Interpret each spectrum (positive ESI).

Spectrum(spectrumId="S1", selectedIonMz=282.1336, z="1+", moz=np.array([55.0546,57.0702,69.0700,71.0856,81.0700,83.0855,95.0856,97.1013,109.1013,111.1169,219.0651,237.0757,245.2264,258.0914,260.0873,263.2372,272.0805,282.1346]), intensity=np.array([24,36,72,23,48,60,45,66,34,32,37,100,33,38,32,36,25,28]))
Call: Ion C14H20NO5+, likely [M+NH4]+ of C14H16O5; structure open. Estimated probability 0.81. tR 131 s.
Ranked candidates for C14H16O5 [M+NH4]+: ethyl 4,6-dimethoxy-3-methyl-1-benzofuran-2-carboxylate, CCOC(=O)c1oc2cc(OC)cc(OC)c2c1C, p=0.12; CCOC(=O)c1c(C)oc2cc(OCC)c(O)cc12, p=0.08; ethyl 5,6-dimethoxy-2-methyl-1-benzofuran-3-carboxylate, CCOC(=O)c1c(C)oc2cc(OC)c(OC)cc12, p=0.08; none of these, p=0.72

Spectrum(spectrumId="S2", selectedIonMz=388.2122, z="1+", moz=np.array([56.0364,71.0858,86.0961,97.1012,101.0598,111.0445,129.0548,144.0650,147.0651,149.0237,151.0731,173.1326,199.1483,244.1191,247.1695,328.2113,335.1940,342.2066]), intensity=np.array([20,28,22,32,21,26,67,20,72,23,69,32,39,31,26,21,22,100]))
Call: Tentative composition C22H30NO5+. Estimated probability 0.80. tR 130 s.

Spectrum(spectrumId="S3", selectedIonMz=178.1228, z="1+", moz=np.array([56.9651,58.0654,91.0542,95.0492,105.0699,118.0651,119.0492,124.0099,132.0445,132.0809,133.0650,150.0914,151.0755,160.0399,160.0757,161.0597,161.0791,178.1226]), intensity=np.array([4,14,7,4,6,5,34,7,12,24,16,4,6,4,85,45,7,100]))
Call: Tentative composition C11H16NO+. A better scan would help confirm this. tR 130 s.

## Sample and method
Sample origin: Alternaria
Acquired on: Q Exactive
Preparation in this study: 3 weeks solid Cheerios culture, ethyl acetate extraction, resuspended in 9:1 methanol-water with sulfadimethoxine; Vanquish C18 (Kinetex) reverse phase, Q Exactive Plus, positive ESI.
Run details: material: fungal culture extract; time: 3 weeks; extract: ethyl acetate; method: C18 reverse phase, positive ESI, Q Exactive
Study: Chemical and Genetic Fungal Diversity
Tags: LCMS, ALTERNARIA
Repository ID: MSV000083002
